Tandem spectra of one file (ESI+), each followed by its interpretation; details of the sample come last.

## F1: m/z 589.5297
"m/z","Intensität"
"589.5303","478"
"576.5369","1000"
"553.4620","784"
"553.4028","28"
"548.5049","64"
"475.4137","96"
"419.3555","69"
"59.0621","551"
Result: The ion is C37H69N2O3+. Another ion of the same compound would help confirm this. Some main peaks are unassigned, so the spectrum may be mixed. RT = 491 s

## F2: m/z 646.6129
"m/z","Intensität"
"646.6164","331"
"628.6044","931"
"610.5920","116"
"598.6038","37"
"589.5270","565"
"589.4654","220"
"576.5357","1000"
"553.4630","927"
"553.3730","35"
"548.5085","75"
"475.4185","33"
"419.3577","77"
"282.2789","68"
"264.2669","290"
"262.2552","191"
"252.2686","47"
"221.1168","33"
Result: Tentatively the lipid Cer 42:3;O2 (C42H79NO3, [M+H]+). RT = 491 s.
Fragment ions: 252.2686: C17H34N+; 264.2669: C18H34N+; 282.2789: C18H36NO+; 576.5357: C37H70NO3+ loss of C5H10; 610.5920: C42H76NO+ loss of 2 H2O; 628.6044: C42H78NO2+ loss of H2O; 646.6164: C42H80NO3+ precursor

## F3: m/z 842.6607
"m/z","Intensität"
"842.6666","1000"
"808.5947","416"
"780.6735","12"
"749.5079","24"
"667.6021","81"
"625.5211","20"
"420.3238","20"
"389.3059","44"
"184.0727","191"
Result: Best ion formula, uncertain: C48H93NO8P+. RT = 493 s

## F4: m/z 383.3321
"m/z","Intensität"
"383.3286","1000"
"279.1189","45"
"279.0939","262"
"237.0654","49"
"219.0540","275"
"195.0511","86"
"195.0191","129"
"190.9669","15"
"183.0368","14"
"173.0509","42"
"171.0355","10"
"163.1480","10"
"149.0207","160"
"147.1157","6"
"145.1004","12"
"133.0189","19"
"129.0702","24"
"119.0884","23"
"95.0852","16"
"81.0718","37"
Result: Best ion formula, uncertain: C27H43O+. May be an in-source fragment. RT = 493 s

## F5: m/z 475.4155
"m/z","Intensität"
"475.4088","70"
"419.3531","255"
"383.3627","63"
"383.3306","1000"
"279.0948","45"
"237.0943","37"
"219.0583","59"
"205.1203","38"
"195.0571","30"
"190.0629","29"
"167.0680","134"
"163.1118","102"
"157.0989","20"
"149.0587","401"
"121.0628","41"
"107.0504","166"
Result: The ion is C31H55O3+. This scan alone may not settle the call. Some main peaks are unassigned, so the spectrum may be mixed. RT = 494 s

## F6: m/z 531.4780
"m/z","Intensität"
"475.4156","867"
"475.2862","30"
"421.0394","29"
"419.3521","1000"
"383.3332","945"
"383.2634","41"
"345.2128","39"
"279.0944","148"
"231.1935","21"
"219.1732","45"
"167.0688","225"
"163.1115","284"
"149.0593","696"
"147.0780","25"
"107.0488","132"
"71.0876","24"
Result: [M+H]+ of C35H62O3; a weak lead is Irganox 1076, CCCCCCCCCCCCCCCCCCOC(=O)CCc1cc(C(C)(C)C)c(O)c(C(C)(C)C)c1 or something close to it. This scan alone may not settle the call. RT = 494 s.
Structure candidates for C35H62O3 [M+H]+, most likely first: Irganox 1076, CCCCCCCCCCCCCCCCCCOC(=O)CCc1cc(C(C)(C)C)c(O)c(C(C)(C)C)c1: 55%; octadecyl 3-(2,6-ditert-butyl-4-hydroxyphenyl)propanoate, CCCCCCCCCCCCCCCCCCOC(=O)CCc1c(C(C)(C)C)cc(O)cc1C(C)(C)C: 4%; CC(C)CCCCCCCCCCCCCCCOC(=O)CCc1cc(C(C)(C)C)c(O)c(C(C)(C)C)c1: 3%; something else: 38%
Fragment ions: 107.0488: C7H7O+; 149.0593: C9H9O2+; 163.1115: C11H15O+; 219.1732: C15H23O+; 419.3521: C27H47O3+ loss of C8H16; 475.4156: C31H55O3+ loss of C4H8

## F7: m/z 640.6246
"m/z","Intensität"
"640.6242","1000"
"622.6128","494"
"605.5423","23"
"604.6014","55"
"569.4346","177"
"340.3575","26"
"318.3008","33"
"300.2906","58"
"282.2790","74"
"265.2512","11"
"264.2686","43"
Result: Tentatively the lipid Cer 40:0;O3 (C40H81NO4, [M+H]+). RT = 494 s.
Fragment ions: 264.2686: C18H34N+; 282.2790: C18H36NO+; 300.2906: C18H38NO2+; 318.3008: C18H40NO3+; 340.3575: C22H46NO+; 604.6014: C40H78NO2+ loss of 2 H2O; 622.6128: C40H80NO3+ loss of H2O; 640.6242: C40H82NO4+ precursor

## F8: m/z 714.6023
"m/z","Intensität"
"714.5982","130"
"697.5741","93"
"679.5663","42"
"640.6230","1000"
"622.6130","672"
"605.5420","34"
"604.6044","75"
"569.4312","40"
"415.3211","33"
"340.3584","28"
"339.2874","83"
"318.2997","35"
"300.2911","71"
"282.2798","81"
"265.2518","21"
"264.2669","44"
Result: Best ion formula, uncertain: C45H80NO5+. This scan alone may not settle the call. Some main peaks are unassigned, so the spectrum may be mixed. RT = 495 s

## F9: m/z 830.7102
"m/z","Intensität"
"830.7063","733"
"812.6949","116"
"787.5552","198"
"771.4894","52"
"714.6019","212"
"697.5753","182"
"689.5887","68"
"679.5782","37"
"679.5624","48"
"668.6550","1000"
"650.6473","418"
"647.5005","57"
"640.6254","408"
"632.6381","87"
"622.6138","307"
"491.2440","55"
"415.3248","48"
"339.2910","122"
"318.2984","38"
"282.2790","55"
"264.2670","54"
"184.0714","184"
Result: Likely formula C48H95NO9 ([M+H]+, ion C48H96NO9+). RT = 495 s.
Fragment ions: 264.2670: C18H34N+; 282.2790: C18H36NO+; 339.2910: C21H39O3+; 622.6138: C40H80NO3+; 632.6381: C42H82NO2+ loss of C6H14O7; 640.6254: C40H82NO4+ loss of C8H14O5; 650.6473: C42H84NO3+ loss of C6H12O6; 668.6550: C42H86NO4+ loss of C6H10O5; 689.5887: C40H81O8+ loss of C8H15NO; 714.6019: C45H80NO5+ loss of C3H16O4; 812.6949: C48H94NO8+ loss of H2O; 830.7063: C48H96NO9+ precursor

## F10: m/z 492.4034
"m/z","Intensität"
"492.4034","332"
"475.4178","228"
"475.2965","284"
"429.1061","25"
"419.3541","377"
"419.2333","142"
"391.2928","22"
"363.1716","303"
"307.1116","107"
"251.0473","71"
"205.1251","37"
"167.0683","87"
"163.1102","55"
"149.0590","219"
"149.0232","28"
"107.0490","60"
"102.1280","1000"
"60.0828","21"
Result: Best ion formula, uncertain: C30H54NO4+. This scan alone may not settle the call. RT = 496 s.
Fragment ions: 102.1280: C6H16N+; 107.0490: C7H7O+; 149.0590: C9H9O2+; 419.3541: C27H47O3+ loss of C3H7NO; 492.4034: C30H54NO4+ precursor

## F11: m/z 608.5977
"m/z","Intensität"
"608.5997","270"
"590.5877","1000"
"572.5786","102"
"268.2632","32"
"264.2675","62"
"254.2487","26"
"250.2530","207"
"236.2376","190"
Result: Tentatively the lipid Cer 39:1;O2 (C39H77NO3, [M+H]+). RT = 501 s.
Fragment ions: 236.2376: C16H30N+; 250.2530: C17H32N+; 264.2675: C18H34N+; 572.5786: C39H74NO+ loss of 2 H2O; 590.5877: C39H76NO2+ loss of H2O; 608.5997: C39H78NO3+ precursor

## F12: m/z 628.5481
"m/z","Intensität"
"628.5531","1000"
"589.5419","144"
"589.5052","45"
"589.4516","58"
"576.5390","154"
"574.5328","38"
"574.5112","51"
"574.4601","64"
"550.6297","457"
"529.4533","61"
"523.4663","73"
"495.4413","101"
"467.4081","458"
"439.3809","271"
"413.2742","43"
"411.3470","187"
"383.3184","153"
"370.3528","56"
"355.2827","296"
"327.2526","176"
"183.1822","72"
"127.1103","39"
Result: Best ion formula, uncertain: C37H74NO6+. RT = 502 s.
Fragment ions: 327.2526: C19H35O4+; 355.2827: C21H39O4+; 383.3184: C23H43O4+; 411.3470: C25H47O4+; 439.3809: C27H51O4+ loss of C10H23NO2; 467.4081: C29H55O4+ loss of C8H19NO2; 495.4413: C31H59O4+ loss of C6H15NO2; 589.5419: C35H73O6+ loss of C2HN; 628.5531: C37H74NO6+ precursor

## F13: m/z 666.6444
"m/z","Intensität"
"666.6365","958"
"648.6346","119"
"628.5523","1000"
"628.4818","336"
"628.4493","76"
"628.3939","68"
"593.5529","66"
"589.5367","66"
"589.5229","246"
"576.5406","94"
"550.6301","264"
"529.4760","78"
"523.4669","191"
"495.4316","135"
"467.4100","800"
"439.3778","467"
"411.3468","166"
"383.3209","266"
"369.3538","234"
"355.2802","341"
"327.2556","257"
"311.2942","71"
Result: Best ion formula, uncertain: C42H84NO4+. This scan alone may not settle the call. RT = 502 s

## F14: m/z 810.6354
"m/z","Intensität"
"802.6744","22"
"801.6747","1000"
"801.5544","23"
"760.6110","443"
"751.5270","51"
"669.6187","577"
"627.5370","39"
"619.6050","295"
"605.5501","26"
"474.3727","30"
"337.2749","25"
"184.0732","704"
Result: Best ion formula, uncertain: C47H89NO7P+. This scan alone may not settle the call. RT = 503 s.
Fragment ions: 184.0732: C5H15NO4P+; 619.6050: C41H79O3+ loss of C6H10NO4P; 669.6187: C45H81O3+ loss of C2H8NO4P

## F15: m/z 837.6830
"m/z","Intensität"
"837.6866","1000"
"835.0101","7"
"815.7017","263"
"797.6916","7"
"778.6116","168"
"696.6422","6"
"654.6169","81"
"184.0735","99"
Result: Best ion formula, uncertain: C47H95N2NaO6P+. RT = 503 s.
Fragment ions: 778.6116: C44H86NNaO6P+ loss of C3H9N; 837.6866: C47H95N2NaO6P+ precursor

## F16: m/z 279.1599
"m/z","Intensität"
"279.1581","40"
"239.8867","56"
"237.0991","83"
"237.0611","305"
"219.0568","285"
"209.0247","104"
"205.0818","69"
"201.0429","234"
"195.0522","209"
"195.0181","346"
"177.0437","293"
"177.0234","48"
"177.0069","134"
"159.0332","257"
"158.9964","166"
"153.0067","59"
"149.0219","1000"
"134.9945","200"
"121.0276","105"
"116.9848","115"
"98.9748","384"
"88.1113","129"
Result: The ion is C16H23O4+. Some main peaks are unassigned, so the spectrum may be mixed. RT = 507 s

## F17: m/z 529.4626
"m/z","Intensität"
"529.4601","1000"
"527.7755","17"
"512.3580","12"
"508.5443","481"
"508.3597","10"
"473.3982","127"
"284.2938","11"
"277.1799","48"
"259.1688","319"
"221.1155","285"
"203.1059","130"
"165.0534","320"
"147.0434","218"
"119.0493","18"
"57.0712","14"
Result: The ion is C35H61O3+. This scan alone may not settle the call. RT = 507 s

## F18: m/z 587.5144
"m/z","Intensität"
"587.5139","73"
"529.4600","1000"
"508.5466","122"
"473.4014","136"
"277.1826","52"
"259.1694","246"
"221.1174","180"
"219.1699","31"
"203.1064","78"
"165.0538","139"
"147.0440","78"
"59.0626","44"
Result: Formula candidates: C37H67N2O3+ (score 0.52, explains 79%). The first would be C37H66N2O3 as [M+H]+. If C37H67N2O3+: fragment formulas: 529.4600 C35H61O3+, 473.4014 C31H53O3+, 259.1694 C17H23O2+, 221.1174 C13H17O3+, 203.1064 C13H15O2+, 165.0538 C9H9O3+, 147.0440 C9H7O2+. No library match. RT = 508 s

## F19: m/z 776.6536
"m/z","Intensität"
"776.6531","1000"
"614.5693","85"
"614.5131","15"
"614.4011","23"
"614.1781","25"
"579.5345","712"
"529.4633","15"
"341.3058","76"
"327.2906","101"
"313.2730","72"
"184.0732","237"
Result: Tentatively the lipid PC O-36:0 (C44H90NO7P, [M+H]+). This scan alone may not settle the call. RT = 508 s.
Fragment ions: 184.0732: C5H15NO4P+; 313.2730: C19H37O3+; 327.2906: C20H39O3+; 341.3058: C21H41O3+; 579.5345: C37H71O4+ loss of C7H20NO3P; 776.6531: C44H91NO7P+ precursor

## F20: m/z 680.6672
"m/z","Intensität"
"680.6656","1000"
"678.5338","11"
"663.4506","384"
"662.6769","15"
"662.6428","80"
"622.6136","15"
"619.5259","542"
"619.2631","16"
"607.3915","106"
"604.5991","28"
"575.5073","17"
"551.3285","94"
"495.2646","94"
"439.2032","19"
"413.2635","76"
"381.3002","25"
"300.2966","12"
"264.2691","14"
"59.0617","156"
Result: Likely inorganic or metal-containing ion. This scan alone may not settle the call. RT = 510 s

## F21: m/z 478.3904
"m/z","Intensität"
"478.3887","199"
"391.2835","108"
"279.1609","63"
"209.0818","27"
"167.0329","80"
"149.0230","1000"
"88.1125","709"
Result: Best ion formula, uncertain: C29H52NO4+. RT = 512 s.
Fragment ions: 88.1125: C5H14N+; 149.0230: C8H5O3+; 167.0329: C8H7O4+; 279.1609: C16H23O4+ loss of C13H29N; 391.2835: C24H39O4+ loss of C5H13N; 478.3887: C29H52NO4+ precursor

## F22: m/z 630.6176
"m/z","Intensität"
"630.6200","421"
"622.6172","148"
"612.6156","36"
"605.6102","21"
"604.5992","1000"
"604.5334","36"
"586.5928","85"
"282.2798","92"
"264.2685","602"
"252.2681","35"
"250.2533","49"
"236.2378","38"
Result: Best ion formula, uncertain: C42H80NO2+. This scan alone may not settle the call. RT = 512 s.
Fragment ions: 250.2533: C17H32N+; 264.2685: C18H34N+; 282.2798: C18H36NO+; 586.5928: C40H76NO+ loss of C2H4O; 604.5992: C40H78NO2+ loss of C2H2; 630.6200: C42H80NO2+ precursor

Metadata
Organism or sample type: Mus musculus
Material: plasma
Treatment: maternal Western diet plus BPA
Time: 10 months
Title: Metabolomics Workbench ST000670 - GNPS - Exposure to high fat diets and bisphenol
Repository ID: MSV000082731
